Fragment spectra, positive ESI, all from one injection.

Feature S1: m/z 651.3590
strong (>33%): 359.1917, 282.1318, 264.1239 [C14H18NO4+], 341.1825 [C15H25N4O5+], 387.1915 [C21H27N2O5+], 339.1718 [C20H23N2O3+], 369.1838, 360.1982 [C12H30N3O9+], 311.1753 [C19H23N2O2+]. medium (8-33%): 261.1571, 482.2651 [C29H38O6+•], 405.2043, 229.1545 [C11H21N2O3+], 233.1652 [C14H21N2O+], 378.2089, 265.1245, 377.2086 [C20H29N2O5+], 263.1351 [C9H19N4O5+].
Annotation: C32H51N4O10+; most likely C32H50N4O10 as [M+H]+. No structure assigned. Class: Carboxylic acids and derivatives. Confidence 0.89. Elutes at 4.1 min.
Candidates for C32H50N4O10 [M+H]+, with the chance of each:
- CC(C)CC(NC(=O)C(Cc1ccccc1)NCC(=O)C(O)C(O)C(O)CO)C(=O)NC(CC(C)C)C(=O)N1CCCC1C(=O)O (in silico) 0.18
- not listed 0.82

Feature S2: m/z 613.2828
strong (>33%): 462.2667, 337.2521. medium (8-33%): 463.2734 [C23H43O7S+], 480.2773, 319.2432 [C24H31+], 498.2842, 208.0617, 338.2606 [C24H34O+•]. weak (<8%): 536.2368 [C24H42NO8S2+ (loss of C2H7NO2)], 126.0222 [C2H8NO3S+], 157.0960, 159.0962, 335.2268, 227.1414, 227.1815 [C14H27S+], 173.1307, 481.2877, 462.1913.
Annotation: [M+NH4]+ of C26H45NO10S2; a weak lead is 3-Sulfocholyltaurine, CC(CCC(=O)NCCS(=O)(=O)O)C1CCC2C3C(O)CC4CC(OS(=O)(=O)O)CCC4(C)C3CC(O)C12C or something close to it. Confidence 0.52. Elutes at 4.1 min.
Candidates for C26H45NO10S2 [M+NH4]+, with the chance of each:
- 3-Sulfocholyltaurine, CC(CCC(=O)NCCS(=O)(=O)O)C1CCC2C3C(O)CC4CC(OS(=O)(=O)O)CCC4(C)C3CC(O)C12C 0.27
- CC(CCC(=O)NCCS(=O)(=O)O)C1CCC2C3C(OS(=O)(=O)O)CC4CC(O)CCC4(C)C3CC(O)C12C 0.14
- CC(CCC(=O)NCCS(=O)(=O)O)C1CCC2C3C(O)CC4CC(O)CCC4(C)C3CC(OS(=O)(=O)O)C12C (in silico) 0.03
- not listed 0.56

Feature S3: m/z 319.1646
strong (>33%): 148.0761 [C9H10NO+], 134.0591 [C8H8NO+]. medium (8-33%): 106.0642 [C7H8N+], 194.0821 [C10H12NO3+], 166.0874, 135.0677 [C8H9NO+•], 120.0789, 176.0725, 107.0724 [C7H9N+•], 149.0813, 132.0797. weak (<8%): 93.0716, 103.0528, 136.0705, 130.0626, 177.0758, 117.0746, 169.0994.
Annotation: C17H23N2O4+; most likely C17H22N2O4 as [M+H]+. No structure assigned. Confidence 0.83. Elutes at 4.1 min.

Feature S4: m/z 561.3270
strong (>33%): 192.1017 [C11H14NO2+]. medium (8-33%): 305.1862 [C17H25N2O3+], 193.1036, 333.1811 [C18H25N2O4+]. weak (<8%): 116.0706 [C5H10NO2+], 229.1540 [C11H21N2O3+], 120.0800, 86.0931, 197.1307, 194.1120, 150.0483, 334.1833, 146.0974, 215.1443.
Annotation: Tentative composition C29H45N4O7+. Confidence 0.62. Elutes at 4.1 min.

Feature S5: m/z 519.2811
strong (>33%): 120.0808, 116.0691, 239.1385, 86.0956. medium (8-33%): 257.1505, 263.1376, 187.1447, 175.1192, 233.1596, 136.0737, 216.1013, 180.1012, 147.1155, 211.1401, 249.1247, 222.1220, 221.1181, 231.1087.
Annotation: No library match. No confident formula. Small ions: 120.0808 C8H10N+, 86.0956 C5H12N+. Possible markers: 120.0808 (phenylalanine immonium), 86.0956 (leucine or isoleucine immonium). Elutes at 4.2 min.

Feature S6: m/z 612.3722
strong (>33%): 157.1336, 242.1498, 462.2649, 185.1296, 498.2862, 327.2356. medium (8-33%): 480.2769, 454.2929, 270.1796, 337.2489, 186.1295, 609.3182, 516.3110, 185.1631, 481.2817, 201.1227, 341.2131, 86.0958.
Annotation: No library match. No confident formula. Small ions: 157.1336 C8H17N2O+, 86.0958 C5H12N+. Elutes at 4.2 min.

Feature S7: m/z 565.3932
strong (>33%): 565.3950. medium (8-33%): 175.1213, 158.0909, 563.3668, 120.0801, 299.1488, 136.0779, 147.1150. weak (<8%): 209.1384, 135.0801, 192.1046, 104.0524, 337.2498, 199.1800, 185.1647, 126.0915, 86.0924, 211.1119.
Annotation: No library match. No confident formula. Small ions: 126.0915 C7H12NO+, 120.0801 C8H10N+. Possible markers: 120.0801 (phenylalanine immonium). Elutes at 4.4 min.

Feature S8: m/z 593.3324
strong (>33%): 344.1716 [C19H24N2O4+•], 343.1650 [C19H23N2O4+]. medium (8-33%): 345.1773, 468.2474 [C26H34N3O5+], 593.3314 [C33H45N4O6+ precursor], 469.2540, 470.2596. weak (<8%): 206.1168 [C12H16NO2+], 346.1794, 467.2446, 591.3179, 424.2607.
Annotation: C33H45N4O6+; most likely C33H44N4O6 as [M+H]+. No structure assigned. Confidence 0.88. Elutes at 4.6 min.
Candidates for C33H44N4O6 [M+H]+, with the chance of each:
- CCC1=C(C)C(=O)NC1CC1=NC(=Cc2[nH]c(CC3NC(=O)C(CC)C3C)c(C)c2CCC(=O)O)C(CCC(=O)O)=C1C (in silico) 0.12
- CCC=C(C)C(Cc1[nH]c(C=C2N=C(CC3NC(=O)C(C)=C3CC)C(C)=C2CCC(=O)O)c(CCC(=O)O)c1C)NC=O 0.04
- not listed 0.84

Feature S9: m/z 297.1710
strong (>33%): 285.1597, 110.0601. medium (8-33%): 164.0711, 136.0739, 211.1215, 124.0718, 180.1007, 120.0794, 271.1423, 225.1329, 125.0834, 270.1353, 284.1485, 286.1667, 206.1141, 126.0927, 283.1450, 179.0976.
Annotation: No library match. No confident formula. Small ions: 110.0601 C6H8NO+. Elutes at 4.6 min.

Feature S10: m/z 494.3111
strong (>33%): 245.1528 [C16H21O2+], 180.1004, 204.0657 [C11H10NO3+], 287.1650 [C18H23O3+], 312.1928 [C17H28O5+•]. medium (8-33%): 258.1826, 174.0907 [C11H12NO+], 136.0748 [C8H10NO+], 304.1888, 181.1033, 369.1431, 146.0568, 157.0651 [C11H9O+], 246.1566, 177.0577 [C13H7N+•], 241.1540, 288.1642, 147.1148.
Annotation: Tentative composition C27H44NO7+. This scan alone may not settle the call. Confidence 0.79. Elutes at 4.8 min.

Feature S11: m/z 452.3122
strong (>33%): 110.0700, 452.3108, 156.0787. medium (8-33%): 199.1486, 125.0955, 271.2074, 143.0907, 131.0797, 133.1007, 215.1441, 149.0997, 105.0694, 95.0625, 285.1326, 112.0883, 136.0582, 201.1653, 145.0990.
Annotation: The ion is C24H42N3O5+. This scan alone may not settle the call. Elutes at 4.8 min.

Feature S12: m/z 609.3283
strong (>33%): 166.0857 [C9H12NO2+], 180.1014 [C10H14NO2+], 168.0990. medium (8-33%): 148.0758 [C9H10NO+], 273.1562 [C11H21N4O4+], 358.1809 [C24H24NO2+], 86.0966 [C5H12N+], 291.1669 [C11H23N4O5+], 328.1685 [C23H22NO+], 293.1803 [C11H25N4O5+], 275.1734, 177.0553 [C10H9O3+], 292.1659 [C15H22N3O3+], 303.1651 [C12H23N4O5+], 187.0913, 357.1833, 167.0856 [C13H11+], 181.1045.
Annotation: C33H45N4O7+; most likely C33H44N4O7 as [M+H]+. No structure assigned. This scan alone may not settle the call. Confidence 0.71. Elutes at 5.0 min.

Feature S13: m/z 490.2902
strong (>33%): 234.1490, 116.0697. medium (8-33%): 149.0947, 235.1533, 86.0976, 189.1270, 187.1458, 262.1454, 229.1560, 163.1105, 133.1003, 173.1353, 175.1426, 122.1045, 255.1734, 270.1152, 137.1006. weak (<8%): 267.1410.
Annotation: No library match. No confident formula. Small ions: 133.1003 C10H13+, 116.0697 C5H10NO2+. Elutes at 5.0 min.

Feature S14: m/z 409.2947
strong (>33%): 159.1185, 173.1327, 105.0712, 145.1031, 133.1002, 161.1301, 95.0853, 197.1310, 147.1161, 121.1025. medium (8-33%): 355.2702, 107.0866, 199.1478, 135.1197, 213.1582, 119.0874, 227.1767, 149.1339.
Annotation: The ion is C24H41O5+. Much of the strong signal is not assigned to this ion. Elutes at 5.0 min.

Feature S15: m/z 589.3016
strong (>33%): 466.2304, 465.2228, 464.2174 [C26H30N3O5+], 299.1376 [C17H19N2O3+]. medium (8-33%): 343.1678, 467.2356, 406.2070, 348.2047 [C19H28N2O4+•], 421.2348, 589.3038 [C33H41N4O6+ precursor], 346.1932 [C24H26O2+•], 344.1651 [C23H22NO2+], 180.0997, 405.2024 [C21H29N2O6+], 447.2184, 297.1286 [C22H17O+], 220.0917 [C7H14N3O5+], 392.1911.
Annotation: C33H41N4O6+; most likely C33H40N4O6 as [M+H]+. No structure assigned. Confidence 0.93. Elutes at 5.1 min.

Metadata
Sample origin: Mus musculus
Acquired on: maXis
Preparation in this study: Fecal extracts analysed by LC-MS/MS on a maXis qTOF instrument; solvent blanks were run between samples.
Run details: method: maXis qTOF, LC-MS/MS; material: feces; treatment: antibiotics (ampicillin, vancomycin, neomycin, metronidazole) and bile acid gavage; time: before antibiotics
Study: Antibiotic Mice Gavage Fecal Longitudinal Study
